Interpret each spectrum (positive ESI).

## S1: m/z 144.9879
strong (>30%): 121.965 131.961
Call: Reads as inorganic or metal-containing ion. Confidence 0.80. RT 9.6 min.

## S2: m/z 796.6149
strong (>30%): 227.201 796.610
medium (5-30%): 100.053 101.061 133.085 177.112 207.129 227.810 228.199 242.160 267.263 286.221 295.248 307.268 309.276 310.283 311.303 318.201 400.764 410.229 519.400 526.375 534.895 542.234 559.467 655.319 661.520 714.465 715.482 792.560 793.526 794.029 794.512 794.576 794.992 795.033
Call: Ion formula C42H86NO12+; adduct and structure open. This scan alone may not settle the call. RT 8.7 min.

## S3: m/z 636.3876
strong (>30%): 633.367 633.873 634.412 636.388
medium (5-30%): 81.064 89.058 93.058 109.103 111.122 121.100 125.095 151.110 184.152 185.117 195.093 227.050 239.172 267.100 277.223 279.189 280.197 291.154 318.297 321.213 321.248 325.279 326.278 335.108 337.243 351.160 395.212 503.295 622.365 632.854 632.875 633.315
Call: By mass alone: 125.095 C8H13O+, 121.100 C9H13+. RT 5.3 min.

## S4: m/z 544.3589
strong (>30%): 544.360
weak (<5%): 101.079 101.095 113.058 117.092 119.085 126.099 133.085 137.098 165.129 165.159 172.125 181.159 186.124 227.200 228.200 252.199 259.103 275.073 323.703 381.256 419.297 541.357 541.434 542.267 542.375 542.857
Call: By mass alone: 133.085 C6H13O3+, 119.085 C9H11+. Commonly read as 133.085 (polyethylene glycol unit), though other structures fit. RT 8.5 min.

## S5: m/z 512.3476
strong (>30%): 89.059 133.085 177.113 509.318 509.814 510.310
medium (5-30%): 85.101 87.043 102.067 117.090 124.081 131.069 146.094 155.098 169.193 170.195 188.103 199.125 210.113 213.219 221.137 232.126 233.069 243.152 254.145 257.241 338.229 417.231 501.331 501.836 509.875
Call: By mass alone: 169.193 C12H25+, 117.090 C6H13O2+, 89.059 C4H9O2+, 87.043 C4H7O2+, 85.101 C6H13+. Commonly read as 89.059 (polyethylene glycol unit), though other structures fit. RT 6.3 min.

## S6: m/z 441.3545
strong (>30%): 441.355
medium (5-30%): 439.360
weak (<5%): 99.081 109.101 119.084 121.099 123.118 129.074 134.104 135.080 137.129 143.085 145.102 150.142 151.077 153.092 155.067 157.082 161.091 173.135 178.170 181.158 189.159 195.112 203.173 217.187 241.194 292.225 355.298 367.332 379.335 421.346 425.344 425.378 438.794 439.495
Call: Precursor loses HF to 421.346. By mass alone: 161.091 C6H13N2O3+, 143.085 C11H11+, 135.080 C9H11O+, 109.101 C8H13+. RT 7.7 min.

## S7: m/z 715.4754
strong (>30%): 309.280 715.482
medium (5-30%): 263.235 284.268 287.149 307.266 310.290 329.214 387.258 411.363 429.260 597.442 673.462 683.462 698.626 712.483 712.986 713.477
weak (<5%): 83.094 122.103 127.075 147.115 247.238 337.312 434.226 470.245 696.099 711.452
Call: Precursor loses C2H2O to 673.462. By mass alone: 127.075 C7H11O2+. RT 8.9 min.

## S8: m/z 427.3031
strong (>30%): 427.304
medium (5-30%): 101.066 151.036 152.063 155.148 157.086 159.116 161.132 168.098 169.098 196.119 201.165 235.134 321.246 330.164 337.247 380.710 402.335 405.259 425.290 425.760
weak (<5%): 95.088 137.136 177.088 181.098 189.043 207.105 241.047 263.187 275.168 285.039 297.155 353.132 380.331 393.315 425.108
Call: By mass alone: 161.132 C12H17+, 159.116 C12H15+, 157.086 C8H13O3+. RT 5.5 min.

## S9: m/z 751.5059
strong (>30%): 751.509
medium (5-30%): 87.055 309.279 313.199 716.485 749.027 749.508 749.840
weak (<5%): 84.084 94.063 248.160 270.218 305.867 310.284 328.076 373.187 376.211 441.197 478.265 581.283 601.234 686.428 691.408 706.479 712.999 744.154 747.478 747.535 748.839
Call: Precursor loses CH3NO to 706.479. By mass alone: 87.055 C3H7N2O+. RT 10.1 min.

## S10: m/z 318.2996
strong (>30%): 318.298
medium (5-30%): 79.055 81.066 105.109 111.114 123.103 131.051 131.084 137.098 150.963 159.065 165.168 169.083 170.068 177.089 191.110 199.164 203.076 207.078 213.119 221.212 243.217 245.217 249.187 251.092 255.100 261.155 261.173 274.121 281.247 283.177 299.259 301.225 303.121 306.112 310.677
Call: Best ion formula, uncertain: C18H40NO3+. RT 5.2 min.

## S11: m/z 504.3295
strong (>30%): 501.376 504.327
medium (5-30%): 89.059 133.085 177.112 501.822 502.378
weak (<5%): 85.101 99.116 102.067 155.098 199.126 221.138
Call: By mass alone: 89.059 C4H9O2+, 85.101 C6H13+. Commonly read as 89.059 (polyethylene glycol unit), though other structures fit. RT 6.8 min.

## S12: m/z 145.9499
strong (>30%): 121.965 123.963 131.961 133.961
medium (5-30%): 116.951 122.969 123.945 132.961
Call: Reads as inorganic or metal-containing ion. Confidence 0.80. RT 10.4 min.

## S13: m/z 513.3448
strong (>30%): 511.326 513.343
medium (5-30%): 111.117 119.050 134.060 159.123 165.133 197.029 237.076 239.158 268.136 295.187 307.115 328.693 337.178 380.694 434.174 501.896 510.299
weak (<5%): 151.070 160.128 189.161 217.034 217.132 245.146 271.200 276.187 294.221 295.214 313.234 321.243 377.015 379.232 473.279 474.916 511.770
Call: By mass alone: 159.123 C6H15N4O+, 111.117 C8H15+. RT 5.2 min.

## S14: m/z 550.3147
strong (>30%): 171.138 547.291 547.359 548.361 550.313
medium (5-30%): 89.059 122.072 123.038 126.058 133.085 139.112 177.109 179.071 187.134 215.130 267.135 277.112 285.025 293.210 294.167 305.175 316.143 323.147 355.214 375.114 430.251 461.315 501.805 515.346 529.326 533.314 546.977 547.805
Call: By mass alone: 139.112 C9H15O+, 133.085 C6H13O3+, 89.059 C4H9O2+. Commonly read as 133.085 (polyethylene glycol unit), 89.059 (polyethylene glycol unit), though other structures fit. RT 4.8 min.

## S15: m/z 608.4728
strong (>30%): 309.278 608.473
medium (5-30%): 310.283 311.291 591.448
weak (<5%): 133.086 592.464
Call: Best ion formula, uncertain: C32H66NO9+. This ion alone may not settle the call. Confidence 0.77. RT 7.5 min.

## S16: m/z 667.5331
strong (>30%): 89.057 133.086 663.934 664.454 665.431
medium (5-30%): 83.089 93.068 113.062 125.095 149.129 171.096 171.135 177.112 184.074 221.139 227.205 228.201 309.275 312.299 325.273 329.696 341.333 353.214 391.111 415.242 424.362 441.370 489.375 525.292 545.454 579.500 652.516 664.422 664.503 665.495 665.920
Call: Best ion formula, uncertain: C36H75O10+. This scan alone may not settle the call. Much of the strong signal is not assigned to this ion. RT 8.3 min.
